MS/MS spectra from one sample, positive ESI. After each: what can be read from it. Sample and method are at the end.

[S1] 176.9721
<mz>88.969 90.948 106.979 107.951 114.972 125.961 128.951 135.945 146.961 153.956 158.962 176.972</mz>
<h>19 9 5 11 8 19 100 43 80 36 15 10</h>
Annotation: Reads as inorganic or metal-containing ion. Confidence 0.80. Observed at 482 s.

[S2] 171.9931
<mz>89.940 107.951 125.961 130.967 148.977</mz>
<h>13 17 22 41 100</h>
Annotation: Reads as inorganic or metal-containing ion. Confidence 0.80. Observed at 496 s.

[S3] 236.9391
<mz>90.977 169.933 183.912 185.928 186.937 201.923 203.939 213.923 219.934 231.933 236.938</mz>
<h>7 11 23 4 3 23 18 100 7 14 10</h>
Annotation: Reads as inorganic or metal-containing ion. Confidence 0.80. Observed at 492 s.

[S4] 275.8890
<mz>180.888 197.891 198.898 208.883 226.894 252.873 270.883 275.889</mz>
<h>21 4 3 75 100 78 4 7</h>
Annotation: Reads as inorganic or metal-containing ion. Confidence 0.80. Observed at 487 s.

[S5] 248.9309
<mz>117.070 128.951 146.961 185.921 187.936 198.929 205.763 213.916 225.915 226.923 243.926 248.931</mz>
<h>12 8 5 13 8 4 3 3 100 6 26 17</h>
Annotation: Reads as inorganic or metal-containing ion. Confidence 0.80. Observed at 480 s.

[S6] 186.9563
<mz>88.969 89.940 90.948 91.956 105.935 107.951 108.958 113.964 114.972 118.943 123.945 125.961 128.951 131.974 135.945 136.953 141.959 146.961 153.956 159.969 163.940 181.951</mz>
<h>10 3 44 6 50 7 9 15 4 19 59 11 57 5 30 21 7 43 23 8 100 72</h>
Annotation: Reads as inorganic or metal-containing ion. Confidence 0.80. Observed at 501 s.

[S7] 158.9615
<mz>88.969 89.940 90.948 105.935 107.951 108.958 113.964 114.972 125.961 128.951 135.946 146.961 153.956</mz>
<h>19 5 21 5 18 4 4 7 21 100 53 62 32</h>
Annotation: Reads as inorganic or metal-containing ion. Confidence 0.80. Observed at 489 s.

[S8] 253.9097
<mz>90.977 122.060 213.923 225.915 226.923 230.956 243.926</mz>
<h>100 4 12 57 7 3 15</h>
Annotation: Reads as inorganic or metal-containing ion. Confidence 0.80. Observed at 484 s.

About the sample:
Source: Marinobacter
Acquired on: Q Exactive
Preparation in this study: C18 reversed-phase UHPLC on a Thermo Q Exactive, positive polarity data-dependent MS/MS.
This injection: treatment: iron 3 mM
Dataset: Bacterial inhibitory zone exp 20190118
Accession: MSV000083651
